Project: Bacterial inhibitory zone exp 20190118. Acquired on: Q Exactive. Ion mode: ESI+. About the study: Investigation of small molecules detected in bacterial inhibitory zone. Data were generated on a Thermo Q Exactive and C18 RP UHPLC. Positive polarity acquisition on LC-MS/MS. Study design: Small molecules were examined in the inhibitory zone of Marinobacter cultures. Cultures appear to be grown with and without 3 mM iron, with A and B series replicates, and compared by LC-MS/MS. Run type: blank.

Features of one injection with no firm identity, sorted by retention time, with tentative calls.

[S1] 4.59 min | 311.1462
TRACE: 125.0208 [C4H6NaO3+]
MINOR: 123.0804	137.0571 [C6H10NaO2+]	179.0673 [C8H12NaO3+]	193.0835 [C9H14NaO3+]	209.1170 [C12H17O3+]
MAJOR: 181.0832 [C8H14NaO3+]
DOMINANT: 123.0416	237.1104 [C11H18NaO4+ loss of C3H6O2]	311.1461 [C14H24NaO6+ precursor]
Call: Likely formula C14H24O6 ([M+Na]+, ion C14H24NaO6+).

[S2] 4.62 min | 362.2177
MINOR: 85.0649 [C5H9O+]	95.0492 [C6H7O+]	95.0856 [C7H11+]	115.0755 [C6H11O2+]	123.0805
MAJOR: 101.0598 [C5H9O2+]	111.0806 [C7H11O+]	113.0598 [C6H9O2+]
DOMINANT: 97.0649 [C6H9O+]	99.0441 [C5H7O2+]
Call: Likely formula C17H28O7 ([M+NH4]+, ion C17H32NO7+).

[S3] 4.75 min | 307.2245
TRACE: 123.0418	161.1326 [C12H17+]	219.9880	249.1111
DOMINANT: 249.1828 [C14H26NaO2+ loss of C3H6O]	307.2246 [C17H32NaO3+ precursor]
Call: Tentative composition C17H32NaO3+.

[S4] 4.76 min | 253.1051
TRACE: 107.0856 [C8H11+]	121.1011 [C9H13+]
MINOR: 115.0757 [C6H11O2+]	121.0626 [C6H10NaO+]	123.0802
MAJOR: 137.0576 [C6H10NaO2+]	179.0683 [C8H12NaO3+ loss of C3H6O2]	195.0998 [C9H16NaO3+ loss of C2H2O2]	253.1048 [C11H18NaO5+ precursor]
DOMINANT: 123.0417
Call: Likely formula C11H18O5 ([M+Na]+, ion C11H18NaO5+).

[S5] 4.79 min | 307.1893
TRACE: 90.9770	97.0650	113.0601 [C6H9O2+]	123.0416	161.1327	193.0840	219.9882	249.1100 [C12H18NaO4+ loss of C4H10]
MAJOR: 249.1827 [C14H26NaO2+ loss of C2H2O2]
DOMINANT: 307.1882 [C16H28NaO4+ precursor]
Call: Tentative composition C16H28NaO4+. This scan alone may not settle the call.

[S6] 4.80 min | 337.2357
TRACE: 123.0416	123.0807	127.0365 [C4H8NaO3+]	129.0525 [C4H10NaO3+]	193.0833 [C9H14NaO3+]	235.1298 [C12H20NaO3+]	279.1201	279.1550	279.1924 [C15H28NaO3+ loss of C3H6O]
DOMINANT: 337.2350 [C18H34NaO4+ precursor]
Call: Tentative composition C18H34NaO4+.
Possible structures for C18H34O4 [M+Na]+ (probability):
  0.12 (2,2-dimethyl-1,3-dioxolan-4-yl)methyl dodecanoate, CCCCCCCCCCCC(=O)OCC1COC(C)(C)O1
  0.88 none of these

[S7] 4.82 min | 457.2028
TRACE: 267.1211 [C12H20NaO5+]
MINOR: 164.0808	165.0525 [C7H10NaO3+]	179.0683 [C8H12NaO3+]	193.0836 [C9H14NaO3+]	197.0786 [C8H14NaO4+]	457.2003 [C20H34NaO10+ precursor]
MAJOR: 121.0625 [C6H10NaO+]
DOMINANT: 123.0417	137.0574 [C6H10NaO2+]
Call: Likely formula C20H34O10 ([M+Na]+, ion C20H34NaO10+).

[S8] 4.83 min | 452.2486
MINOR: 83.0495 [C5H7O+]	85.0650 [C5H9O+]	95.0855 [C7H11+]	101.0598 [C5H9O2+]	111.0806 [C7H11O+]	123.0806	452.2517 [C20H38NO10+ precursor]
MAJOR: 113.0598 [C6H9O2+]
DOMINANT: 97.0649 [C6H9O+]	99.0442 [C5H7O2+]
Call: Likely formula C20H34O10 ([M+NH4]+, ion C20H38NO10+).
